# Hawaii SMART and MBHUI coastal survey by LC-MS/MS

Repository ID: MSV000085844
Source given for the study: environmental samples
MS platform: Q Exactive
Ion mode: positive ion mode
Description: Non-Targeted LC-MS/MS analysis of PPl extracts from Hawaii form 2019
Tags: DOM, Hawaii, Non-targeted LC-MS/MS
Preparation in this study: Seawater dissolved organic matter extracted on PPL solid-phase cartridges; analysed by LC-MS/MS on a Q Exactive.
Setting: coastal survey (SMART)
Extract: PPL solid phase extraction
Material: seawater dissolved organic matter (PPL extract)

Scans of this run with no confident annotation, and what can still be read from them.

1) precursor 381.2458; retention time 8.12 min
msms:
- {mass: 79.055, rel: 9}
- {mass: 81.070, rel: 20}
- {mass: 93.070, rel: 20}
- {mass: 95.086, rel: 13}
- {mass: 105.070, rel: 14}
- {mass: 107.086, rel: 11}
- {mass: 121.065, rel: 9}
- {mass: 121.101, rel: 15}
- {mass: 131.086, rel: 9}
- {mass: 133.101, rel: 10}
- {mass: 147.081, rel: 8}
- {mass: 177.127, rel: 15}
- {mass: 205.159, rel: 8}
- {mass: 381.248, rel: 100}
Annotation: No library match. Candidate ion formulas, none certain: C22H37O3S+ (score 0.45, explains 91%). Low-mass fragments fit 133.101 C10H13+, 131.086 C10H11+, 121.101 C9H13+, 121.065 C8H9O+, 107.086 C8H11+, 105.070 C8H9+, 95.086 C7H11+, 93.070 C7H9+, 81.070 C6H9+, 79.055 C6H7+.

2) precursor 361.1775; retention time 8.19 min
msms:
- {mass: 107.086, rel: 30, ion: "C8H11+"}
- {mass: 109.102, rel: 32, ion: "C8H13+"}
- {mass: 121.101, rel: 42, ion: "C9H13+"}
- {mass: 133.101, rel: 28, ion: "C10H13+"}
- {mass: 149.096, rel: 26, ion: "C10H13O+"}
- {mass: 179.107, rel: 89, ion: "C11H15O2+"}
- {mass: 189.164, rel: 33, ion: "C14H21+"}
- {mass: 217.159, rel: 52, ion: "C15H21O+"}
- {mass: 235.169, rel: 100, ion: "C15H23O2+"}
- {mass: 243.174, rel: 27, ion: "C17H23O+"}
- {mass: 245.154, rel: 33, ion: "C16H21O2+"}
- {mass: 261.185, rel: 34, ion: "C17H25O2+"}
- {mass: 263.164, rel: 43, ion: "C16H23O3+"}
- {mass: 289.180, rel: 26}
Annotation: Ion formula probably C19H30KO4+. Another ion of the same compound would help confirm this. Confidence 0.57.

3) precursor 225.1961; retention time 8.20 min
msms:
- {mass: 83.086, rel: 7, ion: "C6H11+"}
- {mass: 95.086, rel: 3, ion: "C7H11+"}
- {mass: 100.113, rel: 45, ion: "C6H14N+"}
- {mass: 109.065, rel: 3, ion: "C7H9O+"}
- {mass: 109.102, rel: 3, ion: "C8H13+"}
- {mass: 121.065, rel: 11, ion: "C8H9O+"}
- {mass: 143.118, rel: 8, ion: "C7H15N2O+"}
- {mass: 147.044, rel: 3}
- {mass: 149.060, rel: 3}
- {mass: 149.096, rel: 10}
- {mass: 169.086, rel: 3}
- {mass: 207.081, rel: 4}
- {mass: 207.138, rel: 6}
- {mass: 225.196, rel: 100, ion: "C13H25N2O+ precursor"}
Annotation: Tentatively Dicyclohexylurea, O=C(NC1CCCCC1)NC1CCCCC1 or a related isomer (C13H24N2O, [M+H]+). Confidence 0.67.
Possible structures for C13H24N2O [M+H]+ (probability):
Dicyclohexylurea, O=C(NC1CCCCC1)NC1CCCCC1: 0.45
other: 0.55

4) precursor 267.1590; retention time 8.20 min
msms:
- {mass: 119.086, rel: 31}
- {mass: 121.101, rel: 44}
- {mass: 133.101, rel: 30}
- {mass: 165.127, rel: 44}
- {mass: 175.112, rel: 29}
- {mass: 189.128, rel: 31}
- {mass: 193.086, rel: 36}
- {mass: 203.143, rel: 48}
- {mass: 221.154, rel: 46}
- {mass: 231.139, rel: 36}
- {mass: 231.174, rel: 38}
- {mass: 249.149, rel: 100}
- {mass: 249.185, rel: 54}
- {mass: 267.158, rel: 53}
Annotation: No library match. Formula: undetermined. Losses from the precursor: H2O to 249.149, CH2O2 to 221.154, CH2O2 + H2O to 203.143, C6H10O4 to 121.101. Low-mass fragments fit 133.101 C10H13+, 121.101 C9H13+, 119.086 C9H11+.

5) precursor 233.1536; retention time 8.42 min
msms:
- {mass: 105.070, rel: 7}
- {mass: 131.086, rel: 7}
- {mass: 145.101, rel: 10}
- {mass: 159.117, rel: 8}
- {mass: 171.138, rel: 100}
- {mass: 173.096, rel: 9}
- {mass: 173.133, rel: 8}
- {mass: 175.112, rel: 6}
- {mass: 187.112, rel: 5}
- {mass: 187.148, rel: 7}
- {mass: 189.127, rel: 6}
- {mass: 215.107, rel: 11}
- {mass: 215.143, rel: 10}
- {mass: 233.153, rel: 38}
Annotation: The ion is C15H21O2+.

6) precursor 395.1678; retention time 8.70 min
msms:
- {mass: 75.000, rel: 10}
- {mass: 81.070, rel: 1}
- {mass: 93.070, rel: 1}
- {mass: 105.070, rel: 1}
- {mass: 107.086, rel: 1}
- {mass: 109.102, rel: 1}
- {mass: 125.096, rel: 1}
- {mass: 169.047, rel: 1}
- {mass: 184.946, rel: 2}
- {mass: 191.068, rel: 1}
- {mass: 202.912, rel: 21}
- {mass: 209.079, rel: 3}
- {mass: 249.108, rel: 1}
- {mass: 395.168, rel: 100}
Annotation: The ion is C18H28NaO8+. Another ion of the same compound would help confirm this.

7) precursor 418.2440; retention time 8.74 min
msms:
- {mass: 99.045, rel: 42, ion: "C5H7O2+"}
- {mass: 107.086, rel: 34, ion: "C8H11+"}
- {mass: 205.122, rel: 32}
- {mass: 283.169, rel: 58, ion: "C19H23O2+"}
- {mass: 301.180, rel: 64}
- {mass: 319.190, rel: 54, ion: "C19H27O4+"}
- {mass: 329.175, rel: 46, ion: "C20H25O4+"}
- {mass: 337.155, rel: 61}
- {mass: 347.186, rel: 85, ion: "C20H27O5+"}
- {mass: 355.165, rel: 60}
- {mass: 365.151, rel: 36}
- {mass: 365.197, rel: 47, ion: "C20H29O6+"}
- {mass: 383.159, rel: 47}
- {mass: 401.172, rel: 100}
Annotation: Ion formula probably C20H36NO8+. Confidence 0.53.

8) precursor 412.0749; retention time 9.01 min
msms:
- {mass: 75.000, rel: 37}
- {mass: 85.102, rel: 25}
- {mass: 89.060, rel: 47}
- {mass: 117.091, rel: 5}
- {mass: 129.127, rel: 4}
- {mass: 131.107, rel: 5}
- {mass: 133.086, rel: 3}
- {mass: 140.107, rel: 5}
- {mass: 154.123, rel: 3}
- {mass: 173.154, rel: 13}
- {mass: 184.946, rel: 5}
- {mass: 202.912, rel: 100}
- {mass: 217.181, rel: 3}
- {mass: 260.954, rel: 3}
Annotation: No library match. Formula: undetermined. Low-mass fragments fit 173.154 C10H21O2+, 131.107 C7H15O2+, 89.060 C4H9O2+, 85.102 C6H13+. Commonly read as 89.060 (polyethylene glycol unit), though other structures fit.

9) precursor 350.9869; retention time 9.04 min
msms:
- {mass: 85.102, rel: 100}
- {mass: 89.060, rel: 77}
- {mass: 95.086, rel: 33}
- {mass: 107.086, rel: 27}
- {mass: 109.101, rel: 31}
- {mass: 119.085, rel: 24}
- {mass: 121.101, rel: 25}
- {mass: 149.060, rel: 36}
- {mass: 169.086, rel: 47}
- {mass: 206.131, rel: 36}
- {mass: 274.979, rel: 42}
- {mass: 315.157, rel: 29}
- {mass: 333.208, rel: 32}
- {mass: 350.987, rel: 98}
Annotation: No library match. Formula: undetermined. Low-mass fragments fit 121.101 C9H13+, 119.085 C9H11+, 109.101 C8H13+, 107.086 C8H11+, 95.086 C7H11+, 89.060 C4H9O2+, 85.102 C6H13+. Commonly read as 89.060 (polyethylene glycol unit), though other structures fit.

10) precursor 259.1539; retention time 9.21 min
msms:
- {mass: 81.071, rel: 11, ion: "C6H9+"}
- {mass: 97.102, rel: 25, ion: "C7H13+"}
- {mass: 99.044, rel: 10, ion: "C5H7O2+"}
- {mass: 107.086, rel: 13, ion: "C8H11+"}
- {mass: 125.096, rel: 23, ion: "C8H13O+"}
- {mass: 135.081, rel: 10, ion: "C9H11O+"}
- {mass: 145.101, rel: 10, ion: "C11H13+"}
- {mass: 157.101, rel: 11, ion: "C12H13+"}
- {mass: 171.117, rel: 12}
- {mass: 199.112, rel: 15}
- {mass: 215.128, rel: 100, ion: "C11H19O4+"}
- {mass: 241.123, rel: 11}
- {mass: 241.159, rel: 22}
- {mass: 259.154, rel: 66, ion: "C13H23O5+ precursor"}
Annotation: Ion C13H23O5+, likely [M+H]+ of C13H22O5; structure open. Confidence 0.73.
Possible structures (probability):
1,4,7-trioxacyclohexadecane-8,16-dione, O=C1CCCCCCCC(=O)OCCOCCO1 as [M+H]+: 0.40
9-[2-(2-hydroxyethoxy)ethoxy]-9-oxononanoic acid, O=C(O)CCCCCCCC(=O)OCCOCCO as [M+H-H2O]+: 0.05
bis(2-hydroxyethyl) nonanedioate, O=C(CCCCCCCC(=O)OCCO)OCCO as [M+H-H2O]+: 0.04
other: 0.51

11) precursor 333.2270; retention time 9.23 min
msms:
- {mass: 81.070, rel: 4}
- {mass: 83.086, rel: 4}
- {mass: 97.102, rel: 11, ion: "C7H13+"}
- {mass: 98.985, rel: 66}
- {mass: 100.989, rel: 5}
- {mass: 107.086, rel: 6, ion: "C8H11+"}
- {mass: 109.102, rel: 4, ion: "C8H13+"}
- {mass: 125.096, rel: 11, ion: "C8H13O+"}
- {mass: 176.989, rel: 9}
- {mass: 197.117, rel: 5}
- {mass: 199.133, rel: 11, ion: "C11H19O3+"}
- {mass: 215.128, rel: 100, ion: "C11H19O4+"}
- {mass: 259.154, rel: 28, ion: "C13H23O5+"}
- {mass: 315.195, rel: 4}
Annotation: Ion C17H33O6+, likely [M+H]+ of C17H32O6; structure open. Confidence 0.75.
Possible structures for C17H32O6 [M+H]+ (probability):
9-[2-(2-butoxyethoxy)ethoxy]-9-oxononanoic acid, CCCCOCCOCCOC(=O)CCCCCCCC(=O)O: 0.10
other: 0.90

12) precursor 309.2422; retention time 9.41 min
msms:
- {mass: 81.071, rel: 30, ion: "C6H9+"}
- {mass: 93.070, rel: 25, ion: "C7H9+"}
- {mass: 95.086, rel: 36, ion: "C7H11+"}
- {mass: 99.081, rel: 21, ion: "C6H11O+"}
- {mass: 105.070, rel: 17, ion: "C8H9+"}
- {mass: 107.086, rel: 28, ion: "C8H11+"}
- {mass: 109.102, rel: 28, ion: "C8H13+"}
- {mass: 119.086, rel: 18, ion: "C9H11+"}
- {mass: 121.101, rel: 26, ion: "C9H13+"}
- {mass: 147.044, rel: 100}
- {mass: 151.112, rel: 25, ion: "C10H15O+"}
- {mass: 277.216, rel: 75, ion: "C18H29O2+"}
- {mass: 291.196, rel: 26}
- {mass: 309.243, rel: 37, ion: "C19H33O3+ precursor"}
Annotation: The ion is C19H33O3+. Confidence 1.00.

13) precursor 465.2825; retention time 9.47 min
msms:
- {mass: 93.071, rel: 4, ion: "C7H9+"}
- {mass: 95.050, rel: 5, ion: "C6H7O+"}
- {mass: 95.086, rel: 4, ion: "C7H11+"}
- {mass: 107.086, rel: 5, ion: "C8H11+"}
- {mass: 109.065, rel: 5, ion: "C7H9O+"}
- {mass: 109.102, rel: 4, ion: "C8H13+"}
- {mass: 135.081, rel: 4, ion: "C9H11O+"}
- {mass: 149.096, rel: 4, ion: "C10H13O+"}
- {mass: 237.110, rel: 5, ion: "C11H18NaO4+"}
- {mass: 303.193, rel: 7, ion: "C17H28NaO3+"}
- {mass: 321.168, rel: 5, ion: "C16H26NaO5+"}
- {mass: 321.205, rel: 13, ion: "C17H30NaO4+"}
- {mass: 447.272, rel: 31, ion: "C24H40NaO6+"}
- {mass: 465.284, rel: 100, ion: "C24H42NaO7+ precursor"}
Annotation: Ion formula probably C24H42NaO7+. Confidence 0.79.

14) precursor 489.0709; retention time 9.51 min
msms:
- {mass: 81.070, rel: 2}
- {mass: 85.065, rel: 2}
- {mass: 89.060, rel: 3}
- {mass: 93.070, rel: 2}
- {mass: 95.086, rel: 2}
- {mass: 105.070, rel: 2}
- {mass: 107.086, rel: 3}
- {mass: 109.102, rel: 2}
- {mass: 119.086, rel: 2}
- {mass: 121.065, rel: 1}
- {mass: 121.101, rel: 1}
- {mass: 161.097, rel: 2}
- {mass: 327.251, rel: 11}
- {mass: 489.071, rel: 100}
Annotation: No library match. Formula: undetermined. Low-mass fragments fit 121.101 C9H13+, 121.065 C8H9O+, 119.086 C9H11+, 109.102 C8H13+, 107.086 C8H11+, 105.070 C8H9+, 95.086 C7H11+, 93.070 C7H9+, 89.060 C4H9O2+, 85.065 C5H9O+, 81.070 C6H9+. Commonly read as 89.060 (polyethylene glycol unit), though other structures fit.

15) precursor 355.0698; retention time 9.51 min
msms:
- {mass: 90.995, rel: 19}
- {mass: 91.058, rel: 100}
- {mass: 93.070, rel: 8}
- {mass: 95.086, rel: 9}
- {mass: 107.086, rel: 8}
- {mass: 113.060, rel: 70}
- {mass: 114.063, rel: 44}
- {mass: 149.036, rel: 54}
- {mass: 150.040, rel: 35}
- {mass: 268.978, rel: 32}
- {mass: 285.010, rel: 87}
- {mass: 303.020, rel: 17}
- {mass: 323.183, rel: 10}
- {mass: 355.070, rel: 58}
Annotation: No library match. Formula: undetermined. Low-mass fragments fit 113.060 C6H9O2+, 107.086 C8H11+, 95.086 C7H11+, 93.070 C7H9+.

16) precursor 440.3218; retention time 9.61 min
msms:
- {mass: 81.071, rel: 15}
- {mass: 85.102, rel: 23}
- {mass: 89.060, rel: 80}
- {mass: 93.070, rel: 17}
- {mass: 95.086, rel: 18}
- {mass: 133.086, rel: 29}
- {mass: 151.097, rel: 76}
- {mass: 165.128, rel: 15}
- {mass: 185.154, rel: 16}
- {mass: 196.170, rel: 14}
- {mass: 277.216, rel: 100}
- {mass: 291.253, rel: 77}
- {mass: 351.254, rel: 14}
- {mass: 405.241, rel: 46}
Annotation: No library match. Formula: undetermined. Low-mass fragments fit 165.128 C11H17O+, 133.086 C6H13O3+, 95.086 C7H11+, 93.070 C7H9+, 89.060 C4H9O2+, 85.102 C6H13+, 81.071 C6H9+. Commonly read as 133.086 (polyethylene glycol unit), 89.060 (polyethylene glycol unit), though other structures fit.

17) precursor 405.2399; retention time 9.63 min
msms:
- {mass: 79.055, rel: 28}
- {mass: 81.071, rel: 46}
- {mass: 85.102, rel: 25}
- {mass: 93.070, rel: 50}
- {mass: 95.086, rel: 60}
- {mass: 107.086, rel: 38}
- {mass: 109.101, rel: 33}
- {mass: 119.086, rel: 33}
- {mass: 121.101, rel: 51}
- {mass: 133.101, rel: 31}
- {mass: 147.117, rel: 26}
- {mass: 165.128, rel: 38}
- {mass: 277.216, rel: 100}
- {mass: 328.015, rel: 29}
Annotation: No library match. Formula: undetermined. Low-mass fragments fit 165.128 C11H17O+, 147.117 C11H15+, 133.101 C10H13+, 121.101 C9H13+, 119.086 C9H11+, 109.101 C8H13+, 107.086 C8H11+, 95.086 C7H11+, 93.070 C7H9+, 85.102 C6H13+, 81.071 C6H9+, 79.055 C6H7+.

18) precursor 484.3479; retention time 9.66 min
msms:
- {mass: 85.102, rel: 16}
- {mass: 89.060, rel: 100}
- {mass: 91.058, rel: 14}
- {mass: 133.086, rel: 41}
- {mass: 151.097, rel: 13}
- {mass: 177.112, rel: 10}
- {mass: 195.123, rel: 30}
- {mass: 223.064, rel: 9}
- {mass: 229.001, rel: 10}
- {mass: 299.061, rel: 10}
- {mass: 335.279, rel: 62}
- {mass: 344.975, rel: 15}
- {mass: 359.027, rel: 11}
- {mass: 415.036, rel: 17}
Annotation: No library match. Candidate ion formulas, none certain: C23H50NO9+ (score 0.39, explains 74%). Low-mass fragments fit 133.086 C6H13O3+, 89.060 C4H9O2+, 85.102 C6H13+. Commonly read as 133.086 (polyethylene glycol unit), 89.060 (polyethylene glycol unit), though other structures fit.

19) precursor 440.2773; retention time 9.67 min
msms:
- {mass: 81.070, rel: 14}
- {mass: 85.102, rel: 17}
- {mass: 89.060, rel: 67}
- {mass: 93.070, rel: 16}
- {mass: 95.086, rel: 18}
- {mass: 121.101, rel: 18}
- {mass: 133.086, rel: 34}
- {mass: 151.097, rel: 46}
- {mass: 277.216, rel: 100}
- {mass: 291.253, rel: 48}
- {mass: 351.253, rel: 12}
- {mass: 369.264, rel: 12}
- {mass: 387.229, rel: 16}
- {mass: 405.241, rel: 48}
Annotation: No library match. Formula: undetermined. Losses from the precursor: H2O + NH3 to 405.241. Low-mass fragments fit 151.097 C6H15O4+, 133.086 C6H13O3+, 121.101 C9H13+, 95.086 C7H11+, 93.070 C7H9+, 89.060 C4H9O2+, 85.102 C6H13+, 81.070 C6H9+. Commonly read as 133.086 (polyethylene glycol unit), 89.060 (polyethylene glycol unit), though other structures fit.

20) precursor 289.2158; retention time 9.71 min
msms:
- {mass: 81.070, rel: 27, ion: "C6H9+"}
- {mass: 83.050, rel: 39, ion: "C5H7O+"}
- {mass: 85.065, rel: 32, ion: "C5H9O+"}
- {mass: 95.086, rel: 30, ion: "C7H11+"}
- {mass: 109.102, rel: 30, ion: "C8H13+"}
- {mass: 121.101, rel: 23, ion: "C9H13+"}
- {mass: 133.101, rel: 22, ion: "C10H13+"}
- {mass: 145.101, rel: 26, ion: "C11H13+"}
- {mass: 159.117, rel: 23, ion: "C12H15+"}
- {mass: 187.112, rel: 23, ion: "C13H15O+"}
- {mass: 243.174, rel: 38}
- {mass: 271.169, rel: 58}
- {mass: 271.206, rel: 56, ion: "C19H27O+"}
- {mass: 289.216, rel: 100, ion: "C19H29O2+ precursor"}
Annotation: The ion is C19H29O2+. Confidence 1.00.

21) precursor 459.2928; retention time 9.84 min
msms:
- {mass: 81.070, rel: 1, ion: "C6H9+"}
- {mass: 95.086, rel: 2, ion: "C7H11+"}
- {mass: 105.070, rel: 1, ion: "C8H9+"}
- {mass: 107.086, rel: 1, ion: "C8H11+"}
- {mass: 109.102, rel: 1, ion: "C8H13+"}
- {mass: 121.102, rel: 2, ion: "C9H13+"}
- {mass: 123.080, rel: 2, ion: "C8H11O+"}
- {mass: 131.086, rel: 1, ion: "C10H11+"}
- {mass: 133.101, rel: 1, ion: "C10H13+"}
- {mass: 145.101, rel: 1, ion: "C11H13+"}
- {mass: 313.235, rel: 13, ion: "C16H34NaO4+"}
- {mass: 327.251, rel: 16, ion: "C17H36NaO4+"}
- {mass: 387.214, rel: 4}
- {mass: 459.293, rel: 100, ion: "C22H44NaO8+ precursor"}
Annotation: Ion C22H44NaO8+, likely [M+Na]+ of C22H44O8; structure open. Another ion of the same compound would help confirm this. Confidence 0.87.

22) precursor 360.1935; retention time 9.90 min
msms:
- {mass: 107.086, rel: 72, ion: "C8H11+"}
- {mass: 182.154, rel: 67, ion: "C11H20NO+"}
- {mass: 187.112, rel: 45, ion: "C13H15O+"}
- {mass: 205.122, rel: 82}
- {mass: 207.138, rel: 49, ion: "C13H19O2+"}
- {mass: 233.117, rel: 67}
- {mass: 243.174, rel: 64, ion: "C17H23O+"}
- {mass: 251.127, rel: 41}
- {mass: 261.185, rel: 49, ion: "C17H25O2+"}
- {mass: 271.169, rel: 100}
- {mass: 289.180, rel: 66}
- {mass: 307.191, rel: 44}
- {mass: 325.155, rel: 56}
- {mass: 343.167, rel: 70}
Annotation: The ion is C18H31ClNO4+. Confidence 0.91.

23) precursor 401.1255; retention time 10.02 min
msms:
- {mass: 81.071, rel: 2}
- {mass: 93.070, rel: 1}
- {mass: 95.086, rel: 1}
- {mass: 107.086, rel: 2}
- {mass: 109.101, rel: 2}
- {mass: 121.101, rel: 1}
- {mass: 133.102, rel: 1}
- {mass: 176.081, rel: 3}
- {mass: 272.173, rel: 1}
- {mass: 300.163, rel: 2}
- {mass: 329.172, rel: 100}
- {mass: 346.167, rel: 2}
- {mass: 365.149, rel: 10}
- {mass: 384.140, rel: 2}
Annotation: Ion formula probably C18H28Cl2NaO4+. Another ion of the same compound would help confirm this. Much of the strong signal is not assigned to this ion.

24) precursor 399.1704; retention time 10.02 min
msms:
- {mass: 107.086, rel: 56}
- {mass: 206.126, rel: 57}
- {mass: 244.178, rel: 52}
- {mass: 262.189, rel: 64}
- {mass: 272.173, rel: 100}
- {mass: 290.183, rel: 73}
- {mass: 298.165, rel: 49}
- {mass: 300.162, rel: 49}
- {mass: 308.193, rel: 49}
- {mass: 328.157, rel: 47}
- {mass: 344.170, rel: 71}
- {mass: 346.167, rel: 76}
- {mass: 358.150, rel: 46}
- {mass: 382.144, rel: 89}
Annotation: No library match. Formula: undetermined. Losses from the precursor: NH3 to 382.144. Low-mass fragments fit 107.086 C8H11+.

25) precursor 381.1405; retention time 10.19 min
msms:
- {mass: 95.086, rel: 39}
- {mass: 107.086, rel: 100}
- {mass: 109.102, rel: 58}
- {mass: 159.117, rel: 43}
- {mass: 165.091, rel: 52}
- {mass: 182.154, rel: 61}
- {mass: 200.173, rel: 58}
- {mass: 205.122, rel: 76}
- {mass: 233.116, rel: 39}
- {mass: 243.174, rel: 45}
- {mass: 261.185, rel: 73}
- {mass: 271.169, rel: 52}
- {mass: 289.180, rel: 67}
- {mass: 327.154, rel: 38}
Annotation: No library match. Formula: undetermined. Low-mass fragments fit 159.117 C12H15+, 109.102 C8H13+, 107.086 C8H11+, 95.086 C7H11+.

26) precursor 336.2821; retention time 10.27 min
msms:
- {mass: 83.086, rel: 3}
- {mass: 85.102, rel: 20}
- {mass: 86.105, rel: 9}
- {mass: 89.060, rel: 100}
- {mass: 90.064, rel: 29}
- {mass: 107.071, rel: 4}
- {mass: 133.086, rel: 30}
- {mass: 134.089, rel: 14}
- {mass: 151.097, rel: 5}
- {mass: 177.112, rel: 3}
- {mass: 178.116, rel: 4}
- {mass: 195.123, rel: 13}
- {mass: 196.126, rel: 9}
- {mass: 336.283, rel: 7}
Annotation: Ion formula probably C18H39O5+. What was isolated is the M+1 isotope of that ion. Confidence 0.72.

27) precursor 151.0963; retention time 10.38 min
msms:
- {mass: 81.070, rel: 6}
- {mass: 89.060, rel: 100, ion: "C4H9O2+ (*CCOCCO)"}
- {mass: 91.055, rel: 3}
- {mass: 93.070, rel: 8}
- {mass: 95.050, rel: 3}
- {mass: 95.086, rel: 7}
- {mass: 105.070, rel: 6}
- {mass: 107.086, rel: 8}
- {mass: 109.065, rel: 4}
- {mass: 109.102, rel: 5}
- {mass: 123.081, rel: 4}
- {mass: 123.117, rel: 3}
- {mass: 133.101, rel: 3}
- {mass: 151.097, rel: 3, ion: "C6H15O4+ precursor"}
Annotation: Likely Triethylene glycol, OCCOCCOCCO (C6H14O4, [M+H]+). Class: Organooxygen compounds. Confidence 0.79.
Possible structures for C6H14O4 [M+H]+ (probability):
Triethylene glycol, OCCOCCOCCO: 0.79
other: 0.21

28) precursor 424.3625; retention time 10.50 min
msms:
- {mass: 85.102, rel: 14, ion: "C6H13+"}
- {mass: 87.045, rel: 4}
- {mass: 89.060, rel: 100}
- {mass: 97.102, rel: 2}
- {mass: 107.071, rel: 3}
- {mass: 117.055, rel: 4}
- {mass: 133.086, rel: 65}
- {mass: 151.096, rel: 6, ion: "C6H15O4+"}
- {mass: 177.112, rel: 10}
- {mass: 195.123, rel: 5, ion: "C8H19O5+"}
- {mass: 239.149, rel: 56, ion: "C10H23O6+"}
- {mass: 257.247, rel: 2}
- {mass: 383.203, rel: 6}
- {mass: 407.336, rel: 9}
Annotation: Likely Laureth-5, CCCCCCCCCCCCOCCOCCOCCOCCOCCO or a close isomer (C22H46O6, [M+NH4]+). Class: Organooxygen compounds. Confidence 0.81.
Possible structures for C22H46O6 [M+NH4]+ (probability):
Laureth-5, CCCCCCCCCCCCOCCOCCOCCOCCOCCO: 0.81
other: 0.19

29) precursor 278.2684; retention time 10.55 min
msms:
- {mass: 81.070, rel: 5, ion: "C6H9+"}
- {mass: 83.086, rel: 4}
- {mass: 85.102, rel: 100, ion: "C6H13+"}
- {mass: 87.081, rel: 15, ion: "C5H11O+"}
- {mass: 95.086, rel: 3}
- {mass: 99.117, rel: 9, ion: "C7H15+"}
- {mass: 103.076, rel: 23, ion: "C5H11O2+"}
- {mass: 109.102, rel: 3}
- {mass: 121.086, rel: 2}
- {mass: 141.164, rel: 8, ion: "C10H21+"}
- {mass: 185.190, rel: 6, ion: "C12H25O+"}
- {mass: 243.232, rel: 10, ion: "C15H31O2+"}
- {mass: 261.220, rel: 2}
- {mass: 261.243, rel: 10, ion: "C15H33O3+"}
Annotation: Ion C15H36NO3+, likely [M+NH4]+ of C15H32O3; structure open. Confidence 0.84.
Possible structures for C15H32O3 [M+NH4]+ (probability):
CCCCCCCCCCOCCOCC(C)O (in silico): 0.19
other: 0.81
